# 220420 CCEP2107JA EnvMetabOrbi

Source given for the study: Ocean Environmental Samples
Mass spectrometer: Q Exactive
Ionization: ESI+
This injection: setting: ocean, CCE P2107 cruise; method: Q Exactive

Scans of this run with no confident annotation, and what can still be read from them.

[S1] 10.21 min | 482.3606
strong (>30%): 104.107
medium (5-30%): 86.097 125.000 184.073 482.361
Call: Likely the lipid LPC O-16:0 (C24H52NO6P, [M+H]+). Estimated probability 0.84.
Fragment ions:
- m/z 86.097 C5H12N+
- m/z 104.107 C5H14NO+
- m/z 125.000 C2H6O4P+
- m/z 184.073 C5H15NO4P+
- m/z 482.361 C24H53NO6P+ precursor

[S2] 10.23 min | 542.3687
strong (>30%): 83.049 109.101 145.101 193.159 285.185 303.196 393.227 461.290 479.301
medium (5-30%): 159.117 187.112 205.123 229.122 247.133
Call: C29H52NO8+; most likely C29H48O8 as [M+NH4]+. No structure assigned. Estimated probability 0.88.
Fragment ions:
- m/z 83.049 C5H7O+
- m/z 109.101 C8H13+
- m/z 159.117 C12H15+
- m/z 187.112 C13H15O+
- m/z 193.159 C13H21O+
- m/z 205.123 C13H17O2+
- m/z 229.122 C15H17O2+
- m/z 247.133 C15H19O3+
- m/z 285.185 C19H25O2+
- m/z 461.290 C27H41O6+
- m/z 479.301 C27H43O7+

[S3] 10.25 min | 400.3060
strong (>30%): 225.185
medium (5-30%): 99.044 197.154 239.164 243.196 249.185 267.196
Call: Tentative composition C22H42NO5+. Estimated probability 0.89.
Fragment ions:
- m/z 99.044 C5H7O2+
- m/z 197.154 C12H21O2+
- m/z 225.185 C14H25O2+
- m/z 239.164 C14H23O3+
- m/z 243.196 C14H27O3+
- m/z 267.196 C16H27O3+
